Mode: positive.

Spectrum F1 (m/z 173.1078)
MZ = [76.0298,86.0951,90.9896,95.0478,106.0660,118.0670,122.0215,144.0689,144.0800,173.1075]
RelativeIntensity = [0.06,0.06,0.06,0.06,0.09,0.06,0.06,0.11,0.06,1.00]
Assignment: Best ion formula, uncertain: C11H13N2+. It comes off at 1768 s.

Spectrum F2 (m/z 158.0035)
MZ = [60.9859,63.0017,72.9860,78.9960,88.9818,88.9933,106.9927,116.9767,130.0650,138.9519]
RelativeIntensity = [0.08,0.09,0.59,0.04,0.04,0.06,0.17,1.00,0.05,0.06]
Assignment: Reads as inorganic or metal-containing ion. Confidence 0.80. It comes off at 1769 s.

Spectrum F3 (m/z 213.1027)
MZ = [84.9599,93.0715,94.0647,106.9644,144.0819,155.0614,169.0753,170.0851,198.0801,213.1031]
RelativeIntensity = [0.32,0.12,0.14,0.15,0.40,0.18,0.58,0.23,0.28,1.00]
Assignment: Composition C13H13N2O+; not identified further. It comes off at 1769 s.

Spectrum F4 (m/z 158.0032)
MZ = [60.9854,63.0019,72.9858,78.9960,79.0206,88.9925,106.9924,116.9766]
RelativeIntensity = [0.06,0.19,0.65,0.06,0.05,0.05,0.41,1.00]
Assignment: Reads as inorganic or metal-containing ion. Confidence 0.80. It comes off at 1769 s.

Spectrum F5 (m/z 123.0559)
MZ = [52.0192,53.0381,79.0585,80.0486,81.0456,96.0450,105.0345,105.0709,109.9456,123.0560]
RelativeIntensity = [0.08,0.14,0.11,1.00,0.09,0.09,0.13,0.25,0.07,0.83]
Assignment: Composition C6H7N2O+; not identified further. This scan alone may not settle the call. It comes off at 1769 s.

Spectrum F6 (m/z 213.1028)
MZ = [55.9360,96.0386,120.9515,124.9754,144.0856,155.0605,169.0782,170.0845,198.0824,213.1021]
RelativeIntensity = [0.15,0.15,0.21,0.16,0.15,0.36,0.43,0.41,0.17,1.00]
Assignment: C13H13N2O+; most likely C13H12N2O as [M+H]+. No structure assigned. Some main peaks are unassigned, so the spectrum may be mixed. It comes off at 1770 s.

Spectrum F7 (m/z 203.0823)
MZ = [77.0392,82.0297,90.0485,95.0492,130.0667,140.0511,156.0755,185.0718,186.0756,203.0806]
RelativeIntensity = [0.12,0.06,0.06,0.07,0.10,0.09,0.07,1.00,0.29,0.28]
assignment = ["C6H5+","C4H4NO+","","C6H7O+","","","","C11H9N2O+ loss of H2O","","precursor"]
Assignment: [M+H]+ of C11H10N2O2; best candidate, uncertain: Vasicinone, O=c1c2ccccc2nc2n1CCC2O. This scan alone may not settle the call. Confidence 0.57. It comes off at 1770 s.
Chance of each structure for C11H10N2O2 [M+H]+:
  Vasicinone, O=c1c2ccccc2nc2n1CCC2O 0.57
  other 0.43

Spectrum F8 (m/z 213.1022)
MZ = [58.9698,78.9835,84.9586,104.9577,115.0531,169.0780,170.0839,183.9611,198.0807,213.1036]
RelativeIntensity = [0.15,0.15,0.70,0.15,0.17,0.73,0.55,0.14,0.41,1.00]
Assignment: C13H13N2O+; most likely C13H12N2O as [M+H]+. No structure assigned. It comes off at 1770 s.

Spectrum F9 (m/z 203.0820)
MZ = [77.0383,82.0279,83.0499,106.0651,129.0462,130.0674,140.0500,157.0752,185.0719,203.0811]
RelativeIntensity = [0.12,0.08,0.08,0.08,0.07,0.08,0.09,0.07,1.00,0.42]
assignment = ["C6H5+","C4H4NO+","C5H7O+","C7H8N+ loss of C4H3NO2","","","C10H6N+ loss of CH5NO2","","C11H9N2O+ loss of H2O","precursor"]
Assignment: [M+H]+ of C11H10N2O2; best candidate, uncertain: Vasicinone, O=c1c2ccccc2nc2n1CCC2O. Likely class: Diazanaphthalenes. Confidence 0.61. It comes off at 1771 s.
Chance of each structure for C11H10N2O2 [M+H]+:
  Vasicinone, O=c1c2ccccc2nc2n1CCC2O 0.61
  other 0.39

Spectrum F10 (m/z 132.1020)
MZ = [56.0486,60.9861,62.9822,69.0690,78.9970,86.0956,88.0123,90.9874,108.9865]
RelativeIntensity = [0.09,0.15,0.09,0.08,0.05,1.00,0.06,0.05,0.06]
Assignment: Composition C6H14NO2+; not identified further. This scan alone may not settle the call. It comes off at 1772 s.

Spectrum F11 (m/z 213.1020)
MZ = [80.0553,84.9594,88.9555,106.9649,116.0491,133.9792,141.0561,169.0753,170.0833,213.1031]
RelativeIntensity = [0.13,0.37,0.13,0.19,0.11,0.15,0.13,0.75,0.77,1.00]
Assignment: C13H13N2O+; most likely C13H12N2O as [M+H]+. No structure assigned. It comes off at 1773 s.

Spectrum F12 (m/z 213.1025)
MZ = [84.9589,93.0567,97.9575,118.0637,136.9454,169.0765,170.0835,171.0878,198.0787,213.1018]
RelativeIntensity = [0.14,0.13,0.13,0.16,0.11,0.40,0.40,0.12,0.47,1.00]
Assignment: [M+H]+ of C13H12N2O; best candidate, uncertain: Harmine, COc1ccc2c(c1)[nH]c1c(C)nccc12. It comes off at 1774 s.

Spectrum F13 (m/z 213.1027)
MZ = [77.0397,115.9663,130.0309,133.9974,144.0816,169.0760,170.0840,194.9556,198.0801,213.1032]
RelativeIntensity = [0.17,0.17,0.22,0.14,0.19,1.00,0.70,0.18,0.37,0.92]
assignment = ["","","","","C10H10N+ loss of C3H3NO","C11H9N2+ loss of C2H4O","C11H10N2+•","","C12H10N2O+•","precursor"]
Assignment: [M+H]+ of C13H12N2O; a weak lead is Harmine, COc1ccc2c(c1)[nH]c1c(C)nccc12 or something close to it. Confidence 0.63. It comes off at 1775 s.
Chance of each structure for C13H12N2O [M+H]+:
  Harmine, COc1ccc2c(c1)[nH]c1c(C)nccc12 0.34
  6-Methoxyharman, COc1ccc2[nH]c3c(C)nccc3c2c1 0.11
  7-methoxy-1-methyl-2H-pyrido[3,4-b]indole, COc1ccc2c3cc[nH]c(C)c-3nc2c1 0.03
  other 0.52

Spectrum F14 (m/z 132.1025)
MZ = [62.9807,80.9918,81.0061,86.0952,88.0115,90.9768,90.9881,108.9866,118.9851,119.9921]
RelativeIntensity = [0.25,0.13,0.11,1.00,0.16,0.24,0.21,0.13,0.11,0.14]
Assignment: Composition C6H14NO2+; not identified further. This scan alone may not settle the call. Some main peaks are unassigned, so the spectrum may be mixed. It comes off at 1775 s.

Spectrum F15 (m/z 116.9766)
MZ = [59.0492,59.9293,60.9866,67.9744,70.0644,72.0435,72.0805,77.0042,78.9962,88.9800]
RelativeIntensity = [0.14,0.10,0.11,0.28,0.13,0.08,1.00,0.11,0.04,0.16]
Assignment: No confident formula. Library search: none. It comes off at 1776 s.

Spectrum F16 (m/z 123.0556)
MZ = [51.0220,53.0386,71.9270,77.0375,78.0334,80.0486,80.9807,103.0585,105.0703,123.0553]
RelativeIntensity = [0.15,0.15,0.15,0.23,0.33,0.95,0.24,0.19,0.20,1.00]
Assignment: Composition C6H7N2O+; not identified further. This scan alone may not settle the call. It comes off at 1778 s.

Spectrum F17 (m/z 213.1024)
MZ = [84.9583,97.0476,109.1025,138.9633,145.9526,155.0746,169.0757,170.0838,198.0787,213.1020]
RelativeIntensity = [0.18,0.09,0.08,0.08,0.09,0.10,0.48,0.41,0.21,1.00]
assignment = ["","","","","","","C11H9N2+ loss of C2H4O","C11H10N2+•","C12H10N2O+•","precursor"]
Assignment: [M+H]+ of C13H12N2O; a weak lead is Harmine, COc1ccc2c(c1)[nH]c1c(C)nccc12 or something close to it. Confidence 0.63. It comes off at 1780 s.
Chance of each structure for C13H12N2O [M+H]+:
  Harmine, COc1ccc2c(c1)[nH]c1c(C)nccc12 0.43
  6-Methoxyharman, COc1ccc2[nH]c3c(C)nccc3c2c1 0.10
  7-methoxy-1-methyl-2H-pyrido[3,4-b]indole, COc1ccc2c3cc[nH]c(C)c-3nc2c1 0.04
  other 0.43

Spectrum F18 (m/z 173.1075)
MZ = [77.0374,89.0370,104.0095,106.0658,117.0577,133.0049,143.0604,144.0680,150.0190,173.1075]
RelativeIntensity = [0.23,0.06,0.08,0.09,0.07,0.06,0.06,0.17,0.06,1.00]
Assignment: Best ion formula, uncertain: C11H13N2+. It comes off at 1781 s.

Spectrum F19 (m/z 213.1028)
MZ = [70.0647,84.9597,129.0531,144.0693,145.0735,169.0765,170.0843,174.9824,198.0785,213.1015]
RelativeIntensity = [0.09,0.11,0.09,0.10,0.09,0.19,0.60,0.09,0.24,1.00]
assignment = ["C4H8N+","","","C9H8N2+•","","C11H9N2+ loss of C2H4O","C11H10N2+•","","C12H10N2O+•","precursor"]
Assignment: [M+H]+ of C13H12N2O; a weak lead is Harmine, COc1ccc2c(c1)[nH]c1c(C)nccc12 or something close to it. Confidence 0.63. It comes off at 1781 s.
Chance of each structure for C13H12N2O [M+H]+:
  6-Methoxyharman, COc1ccc2[nH]c3c(C)nccc3c2c1 0.30
  Harmine, COc1ccc2c(c1)[nH]c1c(C)nccc12 0.16
  other 0.54

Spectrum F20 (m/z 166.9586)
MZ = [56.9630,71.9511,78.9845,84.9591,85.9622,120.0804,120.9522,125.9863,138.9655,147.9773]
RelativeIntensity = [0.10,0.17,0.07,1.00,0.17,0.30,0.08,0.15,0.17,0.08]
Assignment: Reads as inorganic or metal-containing ion. Confidence 0.80. It comes off at 1781 s.

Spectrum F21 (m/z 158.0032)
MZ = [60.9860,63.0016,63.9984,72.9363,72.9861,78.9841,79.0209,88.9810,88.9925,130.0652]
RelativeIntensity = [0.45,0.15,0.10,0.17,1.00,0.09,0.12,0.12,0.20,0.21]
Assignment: Reads as inorganic or metal-containing ion. This scan alone may not settle the call. Confidence 0.78. It comes off at 1781 s.

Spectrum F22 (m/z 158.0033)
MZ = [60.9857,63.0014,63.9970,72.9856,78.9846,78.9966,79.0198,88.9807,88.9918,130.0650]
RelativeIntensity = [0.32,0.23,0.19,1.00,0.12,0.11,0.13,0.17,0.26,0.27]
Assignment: Reads as inorganic or metal-containing ion. This scan alone may not settle the call. Confidence 0.78. It comes off at 1782 s.

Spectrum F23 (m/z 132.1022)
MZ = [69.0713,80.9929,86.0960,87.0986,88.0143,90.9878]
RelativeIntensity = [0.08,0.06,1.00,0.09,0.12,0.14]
assignment = ["","","C5H12N+ loss of CH2O2","","",""]
Assignment: [M+H]+ of C6H13NO2; a weak lead is Leucine, CC(C)CC(N)C(=O)O or something close to it. Likely class: Carboxylic acids and derivatives. This scan alone may not settle the call. Confidence 0.58. It comes off at 1782 s.
Chance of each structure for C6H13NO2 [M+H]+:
  Leucine, CC(C)CC(N)C(=O)O 0.58
  Isoleucine, CCC(C)C(N)C(=O)O 0.11
  other 0.31

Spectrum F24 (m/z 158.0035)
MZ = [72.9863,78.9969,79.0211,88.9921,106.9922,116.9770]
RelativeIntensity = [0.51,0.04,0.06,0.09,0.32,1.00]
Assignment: Reads as inorganic or metal-containing ion. Confidence 0.80. It comes off at 1782 s.

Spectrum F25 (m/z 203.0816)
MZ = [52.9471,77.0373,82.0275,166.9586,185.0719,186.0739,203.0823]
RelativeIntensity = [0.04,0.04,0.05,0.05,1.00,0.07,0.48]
assignment = ["","","","","C11H9N2O+ loss of H2O","","precursor"]
Assignment: Likely Vasicinone, O=c1c2ccccc2nc2n1CCC2O (C11H10N2O2, [M+H]+). Likely class: Diazanaphthalenes. This scan alone may not settle the call. Confidence 0.82. It comes off at 1784 s.
Chance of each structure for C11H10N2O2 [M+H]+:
  Vasicinone, O=c1c2ccccc2nc2n1CCC2O 0.82
  other 0.18

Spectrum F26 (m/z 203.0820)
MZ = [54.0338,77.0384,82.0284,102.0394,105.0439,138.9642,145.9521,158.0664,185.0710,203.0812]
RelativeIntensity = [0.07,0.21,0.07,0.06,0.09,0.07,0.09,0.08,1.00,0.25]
assignment = ["C3H4N+","C6H5+","C4H4NO+","","","","","","C11H9N2O+ loss of H2O","precursor"]
Assignment: Likely Vasicinone, O=c1c2ccccc2nc2n1CCC2O or a close isomer (C11H10N2O2, [M+H]+). Likely class: Diazanaphthalenes. Confidence 0.81. It comes off at 1784 s.
Chance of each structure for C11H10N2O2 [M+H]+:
  Vasicinone, O=c1c2ccccc2nc2n1CCC2O 0.41
  other 0.59

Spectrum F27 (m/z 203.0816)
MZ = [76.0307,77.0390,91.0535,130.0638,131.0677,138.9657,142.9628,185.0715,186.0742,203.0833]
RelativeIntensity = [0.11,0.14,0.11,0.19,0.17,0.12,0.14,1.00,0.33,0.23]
assignment = ["C6H4+•","C6H5+","C7H7+","","","","","C11H9N2O+ loss of H2O","","precursor"]
Assignment: [M+H]+ of C11H10N2O2; best candidate, uncertain: Vasicinone, O=c1c2ccccc2nc2n1CCC2O. Confidence 0.57. It comes off at 1785 s.
Chance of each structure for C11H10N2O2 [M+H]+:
  Vasicinone, O=c1c2ccccc2nc2n1CCC2O 0.57
  other 0.43

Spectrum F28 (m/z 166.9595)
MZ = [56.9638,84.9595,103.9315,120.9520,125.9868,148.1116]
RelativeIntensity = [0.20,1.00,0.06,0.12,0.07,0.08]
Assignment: Reads as inorganic or metal-containing ion. Confidence 0.80. It comes off at 1787 s.

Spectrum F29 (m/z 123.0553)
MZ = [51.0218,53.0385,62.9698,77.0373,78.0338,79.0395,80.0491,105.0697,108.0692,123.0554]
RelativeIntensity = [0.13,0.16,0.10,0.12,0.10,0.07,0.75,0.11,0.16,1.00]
assignment = ["","C4H5+ loss of C2H2N2O","","","C5H4N+ loss of CH3NO","","C5H6N+ loss of HNCO","","","precursor"]
Assignment: Likely Nicotinamide, NC(=O)c1cccnc1 (C6H6N2O, [M+H]+). Likely class: Pyridines and derivatives. This scan alone may not settle the call. Confidence 0.81. It comes off at 1790 s.
Chance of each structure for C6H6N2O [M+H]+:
  Nicotinamide, NC(=O)c1cccnc1 0.81
  other 0.19

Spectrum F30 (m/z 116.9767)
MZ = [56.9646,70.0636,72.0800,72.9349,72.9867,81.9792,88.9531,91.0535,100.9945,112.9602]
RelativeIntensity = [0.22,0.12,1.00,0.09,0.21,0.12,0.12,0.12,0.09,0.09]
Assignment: Neutral losses: CO2 to 72.9867. No confident formula. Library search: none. It comes off at 1790 s.

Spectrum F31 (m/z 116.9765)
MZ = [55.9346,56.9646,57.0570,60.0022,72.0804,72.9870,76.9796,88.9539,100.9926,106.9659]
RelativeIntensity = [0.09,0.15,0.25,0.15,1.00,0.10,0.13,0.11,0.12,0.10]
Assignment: Neutral losses: CO2 to 72.9870. No confident formula. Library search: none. It comes off at 1791 s.

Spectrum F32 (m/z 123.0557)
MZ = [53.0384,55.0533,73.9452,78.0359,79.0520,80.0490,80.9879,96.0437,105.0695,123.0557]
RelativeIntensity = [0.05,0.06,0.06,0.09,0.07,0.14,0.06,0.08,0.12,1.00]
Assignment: Composition C6H7N2O+; not identified further. This scan alone may not settle the call. It comes off at 1791 s.

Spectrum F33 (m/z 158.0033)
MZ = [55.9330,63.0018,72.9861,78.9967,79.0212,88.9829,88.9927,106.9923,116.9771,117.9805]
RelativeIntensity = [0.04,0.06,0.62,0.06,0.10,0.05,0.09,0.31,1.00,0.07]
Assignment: Reads as inorganic or metal-containing ion. Confidence 0.80. It comes off at 1795 s.

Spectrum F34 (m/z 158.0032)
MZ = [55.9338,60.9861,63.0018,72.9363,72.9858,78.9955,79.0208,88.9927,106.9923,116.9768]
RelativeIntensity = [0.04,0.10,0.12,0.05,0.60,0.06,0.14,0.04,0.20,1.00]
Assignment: Reads as inorganic or metal-containing ion. Confidence 0.80. It comes off at 1795 s.

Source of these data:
Sample origin: Pseudomonas aeruginosa
Instrument: timsTOF Pro
Preparation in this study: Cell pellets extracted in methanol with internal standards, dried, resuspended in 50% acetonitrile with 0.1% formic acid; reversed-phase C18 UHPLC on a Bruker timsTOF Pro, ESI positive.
Material: bacterial cell pellet
Method: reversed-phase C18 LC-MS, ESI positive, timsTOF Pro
Strain: isolate MHH16563
Medium: LB medium
Time: grown to OD600 about 2
Extract: methanol
Study: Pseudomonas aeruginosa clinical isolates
Keywords: Pseudomonas aeruginosa
